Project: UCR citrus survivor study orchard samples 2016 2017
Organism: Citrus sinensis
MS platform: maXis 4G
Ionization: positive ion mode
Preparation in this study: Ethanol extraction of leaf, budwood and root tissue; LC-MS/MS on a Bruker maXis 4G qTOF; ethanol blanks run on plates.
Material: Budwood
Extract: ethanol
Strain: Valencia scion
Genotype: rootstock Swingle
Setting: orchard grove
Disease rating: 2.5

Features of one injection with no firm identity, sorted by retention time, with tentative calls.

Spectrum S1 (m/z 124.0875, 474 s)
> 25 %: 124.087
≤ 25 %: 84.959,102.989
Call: Best ion formula, uncertain: C6H10N3+. This scan alone may not settle the call.

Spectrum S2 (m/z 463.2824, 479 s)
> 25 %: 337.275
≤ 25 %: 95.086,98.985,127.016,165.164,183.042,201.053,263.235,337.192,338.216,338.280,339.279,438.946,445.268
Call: [M+H]+ of C23H43O7P; a weak lead is CCCCCC=CCC=CCCCCCCCC(=O)OCC(O)COP(=O)(O)OCC or something close to it. Class: Glycerophospholipids.
Peak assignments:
127.016 C2H8O4P+
183.042 C5H12O5P+
201.053 C5H14O6P+
337.275 C21H37O3+
Structure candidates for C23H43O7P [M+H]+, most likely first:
41% CCCCCC=CCC=CCCCCCCCC(=O)OCC(O)COP(=O)(O)OCC
5% CCCCCC=CCC=CCCCCCCCC(=O)OC(CO)COP(=O)(O)OCC (in silico)
54% not listed

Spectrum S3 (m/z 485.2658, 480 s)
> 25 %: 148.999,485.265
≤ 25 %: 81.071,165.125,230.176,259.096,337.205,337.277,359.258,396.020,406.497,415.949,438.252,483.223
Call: Best ion formula, uncertain: C23H43NaO7P+. This scan alone may not settle the call.

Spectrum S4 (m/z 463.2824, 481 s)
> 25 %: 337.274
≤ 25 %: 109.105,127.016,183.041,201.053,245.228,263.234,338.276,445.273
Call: [M+H]+ of C23H43O7P; a weak lead is CCCCCC=CCC=CCCCCCCCC(=O)OCC(O)COP(=O)(O)OCC or something close to it. This scan alone may not settle the call.
Peak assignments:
183.041 C5H12O5P+
337.274 C21H37O3+
Structure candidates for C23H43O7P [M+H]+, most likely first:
66% CCCCCC=CCC=CCCCCCCCC(=O)OCC(O)COP(=O)(O)OCC
34% not listed

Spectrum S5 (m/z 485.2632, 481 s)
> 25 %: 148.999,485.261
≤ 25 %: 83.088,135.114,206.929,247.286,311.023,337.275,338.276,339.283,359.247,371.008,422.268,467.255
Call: Ion C23H43NaO7P+, likely [M+Na]+ of C23H43O7P; structure open.
Peak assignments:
467.255 C23H41NaO6P+ (H2O lost)
485.261 C23H43NaO7P+ (precursor)
Structure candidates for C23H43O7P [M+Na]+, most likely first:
38% CCCCCC=CCC=CCCCCCCCC(=O)OCC(O)COP(=O)(O)OCC
62% not listed

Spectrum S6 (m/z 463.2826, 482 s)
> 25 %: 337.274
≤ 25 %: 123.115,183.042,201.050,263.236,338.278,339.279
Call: [M+H]+ of C23H43O7P; a weak lead is CCCCCC=CCC=CCCCCCCCC(=O)OCC(O)COP(=O)(O)OCC or something close to it. Class: Glycerophospholipids.
Peak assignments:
183.042 C5H12O5P+
337.274 C21H37O3+
Structure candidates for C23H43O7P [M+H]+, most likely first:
41% CCCCCC=CCC=CCCCCCCCC(=O)OCC(O)COP(=O)(O)OCC
5% CCCCCC=CCC=CCCCCCCCC(=O)OC(CO)COP(=O)(O)OCC (in silico)
54% not listed

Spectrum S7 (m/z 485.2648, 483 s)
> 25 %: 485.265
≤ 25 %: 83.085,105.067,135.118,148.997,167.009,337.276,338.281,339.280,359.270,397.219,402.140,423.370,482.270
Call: Best ion formula, uncertain: C23H43NaO7P+.
Peak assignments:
83.085 C6H11+
135.118 C10H15+
148.997 C2H7NaO4P+
167.009 C2H9NaO5P+
337.276 C21H37O3+
485.265 C23H43NaO7P+ (precursor)
Structure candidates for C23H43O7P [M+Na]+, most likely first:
44% CCCCCC=CCC=CCCCCCCCC(=O)OCC(O)COP(=O)(O)OCC
56% not listed

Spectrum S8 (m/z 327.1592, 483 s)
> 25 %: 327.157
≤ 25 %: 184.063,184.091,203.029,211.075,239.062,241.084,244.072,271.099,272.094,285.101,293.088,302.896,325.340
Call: Best ion formula, uncertain: C20H23O4+.

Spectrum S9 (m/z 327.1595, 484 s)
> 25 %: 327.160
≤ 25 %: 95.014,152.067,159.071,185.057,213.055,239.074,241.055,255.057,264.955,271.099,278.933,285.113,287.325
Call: Best ion formula, uncertain: C20H23O4+.

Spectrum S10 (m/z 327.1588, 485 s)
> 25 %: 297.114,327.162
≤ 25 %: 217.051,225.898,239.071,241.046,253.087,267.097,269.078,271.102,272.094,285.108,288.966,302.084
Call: Ion C20H23O4+, likely [M+H]+ of C20H22O4; structure open.

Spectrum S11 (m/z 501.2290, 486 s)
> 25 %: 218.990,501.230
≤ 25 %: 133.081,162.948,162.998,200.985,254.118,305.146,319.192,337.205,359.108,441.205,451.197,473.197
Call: Losses from the precursor: C2H4 to 473.197.

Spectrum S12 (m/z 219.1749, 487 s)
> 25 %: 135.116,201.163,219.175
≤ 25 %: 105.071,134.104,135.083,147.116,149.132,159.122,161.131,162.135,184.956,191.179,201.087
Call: Ion C15H23O+, likely [M+H]+ of C15H22O; structure open.

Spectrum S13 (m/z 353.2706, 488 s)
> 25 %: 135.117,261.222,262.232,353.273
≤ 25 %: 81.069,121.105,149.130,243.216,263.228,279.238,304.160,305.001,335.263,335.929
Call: Best ion formula, uncertain: C21H37O4+.

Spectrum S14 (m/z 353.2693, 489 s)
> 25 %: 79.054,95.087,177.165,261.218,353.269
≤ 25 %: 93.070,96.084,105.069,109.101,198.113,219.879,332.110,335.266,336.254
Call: Best ion formula, uncertain: C21H37O4+. Some main peaks are unassigned, so the spectrum may be mixed.

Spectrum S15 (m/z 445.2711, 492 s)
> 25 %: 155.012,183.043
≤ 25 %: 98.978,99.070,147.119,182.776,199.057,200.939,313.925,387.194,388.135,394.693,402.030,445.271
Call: Best ion formula, uncertain: C23H42O6P+. This ion alone may not settle the call.
Peak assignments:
183.043 C5H12O5P+
387.194 C19H32O6P+ (C4H10 lost)
445.271 C23H42O6P+ (precursor)

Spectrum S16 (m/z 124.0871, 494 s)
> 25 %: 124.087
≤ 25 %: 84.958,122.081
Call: Composition C6H10N3+; not identified further. This scan alone may not settle the call.

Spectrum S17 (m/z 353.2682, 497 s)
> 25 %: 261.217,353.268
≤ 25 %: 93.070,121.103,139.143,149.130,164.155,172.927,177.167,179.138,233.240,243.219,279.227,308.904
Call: Composition C21H37O4+; not identified further. This scan alone may not settle the call. Some main peaks are unassigned, so the spectrum may be mixed.

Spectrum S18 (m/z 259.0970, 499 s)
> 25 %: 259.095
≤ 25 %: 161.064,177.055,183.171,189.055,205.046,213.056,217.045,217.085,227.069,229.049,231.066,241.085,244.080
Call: Composition C15H15O4+; not identified further.

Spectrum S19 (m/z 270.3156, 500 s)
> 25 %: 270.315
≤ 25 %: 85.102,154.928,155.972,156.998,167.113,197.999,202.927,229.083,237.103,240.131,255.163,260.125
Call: Composition C18H40N+; not identified further.

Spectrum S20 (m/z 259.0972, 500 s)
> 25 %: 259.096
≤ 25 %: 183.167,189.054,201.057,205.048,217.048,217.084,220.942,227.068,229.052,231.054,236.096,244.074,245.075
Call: Composition C15H15O4+; not identified further.

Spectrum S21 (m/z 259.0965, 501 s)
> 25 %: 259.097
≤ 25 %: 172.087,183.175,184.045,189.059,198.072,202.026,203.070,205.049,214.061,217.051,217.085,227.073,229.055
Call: Composition C15H15O4+; not identified further.

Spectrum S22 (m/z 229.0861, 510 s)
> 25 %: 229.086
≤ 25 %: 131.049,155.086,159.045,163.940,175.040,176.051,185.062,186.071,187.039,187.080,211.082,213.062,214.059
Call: Composition C14H13O3+; not identified further.

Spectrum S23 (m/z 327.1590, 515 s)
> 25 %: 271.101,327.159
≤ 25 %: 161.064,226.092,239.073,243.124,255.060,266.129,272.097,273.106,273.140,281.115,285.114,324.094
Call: Best ion formula, uncertain: C20H23O4+.

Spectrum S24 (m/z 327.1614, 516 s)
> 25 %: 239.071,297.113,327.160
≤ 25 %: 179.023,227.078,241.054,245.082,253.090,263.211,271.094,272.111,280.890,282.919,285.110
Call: Composition C20H23O4+; not identified further. This scan alone may not settle the call.

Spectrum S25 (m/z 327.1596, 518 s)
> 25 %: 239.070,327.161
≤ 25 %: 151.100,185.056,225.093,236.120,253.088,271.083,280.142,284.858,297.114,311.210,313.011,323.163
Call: Composition C20H23O4+; not identified further.

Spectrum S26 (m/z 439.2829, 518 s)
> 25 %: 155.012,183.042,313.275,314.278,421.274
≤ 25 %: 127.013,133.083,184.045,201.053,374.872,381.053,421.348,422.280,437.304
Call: [M+H]+ of C21H43O7P; a weak lead is CCCCCCCCCCCCCCCC(=O)OCC(O)COP(=O)(O)OCC or something close to it. Class: Glycerophospholipids.
Peak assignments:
183.042 C5H12O5P+
201.053 C5H14O6P+
313.275 C19H37O3+
421.274 C21H42O6P+ (H2O lost)
Structure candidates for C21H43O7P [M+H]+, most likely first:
56% CCCCCCCCCCCCCCCC(=O)OCC(O)COP(=O)(O)OCC
9% CCCCCCCCCCCCCCCC(=O)OCC(O)COP(=O)(OC)OC
35% not listed

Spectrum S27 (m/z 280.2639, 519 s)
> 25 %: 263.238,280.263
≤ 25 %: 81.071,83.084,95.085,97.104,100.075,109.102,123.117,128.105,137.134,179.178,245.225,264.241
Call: Tentatively the lipid FA 18:2 amide (C18H33NO, [M+H]+).
Peak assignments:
81.071 C6H9+
95.085 C7H11+
100.075 C5H10NO+
109.102 C8H13+
123.117 C9H15+
137.134 C10H17+
179.178 C13H23+
245.225 C18H29+ (H2O + NH3 lost)
263.238 C18H31O+ (NH3 lost)
280.263 C18H34NO+ (precursor)

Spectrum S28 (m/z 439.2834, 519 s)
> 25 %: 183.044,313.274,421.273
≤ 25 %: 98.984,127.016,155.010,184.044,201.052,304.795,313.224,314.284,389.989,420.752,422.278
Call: [M+H]+ of C21H43O7P; a weak lead is CCCCCCCCCCCCCCCC(=O)OCC(O)COP(=O)(O)OCC or something close to it. Class: Glycerophospholipids.
Peak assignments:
98.984 H4O4P+
127.016 C2H8O4P+
155.010 C3H8O5P+
201.052 C5H14O6P+
313.274 C19H37O3+
421.273 C21H42O6P+ (H2O lost)
Structure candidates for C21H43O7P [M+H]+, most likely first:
64% CCCCCCCCCCCCCCCC(=O)OCC(O)COP(=O)(O)OCC
7% CCCCCCCCCCCCCCCC(=O)OCC(O)COP(=O)(OC)OC
29% not listed

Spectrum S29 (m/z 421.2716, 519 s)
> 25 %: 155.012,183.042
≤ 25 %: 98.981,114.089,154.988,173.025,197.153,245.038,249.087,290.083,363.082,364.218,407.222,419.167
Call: Best ion formula, uncertain: C21H42O6P+. This ion alone may not settle the call.
Peak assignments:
154.988 C6H4O3P+
155.012 C3H8O5P+
183.042 C5H12O5P+
197.153 C12H21O2+
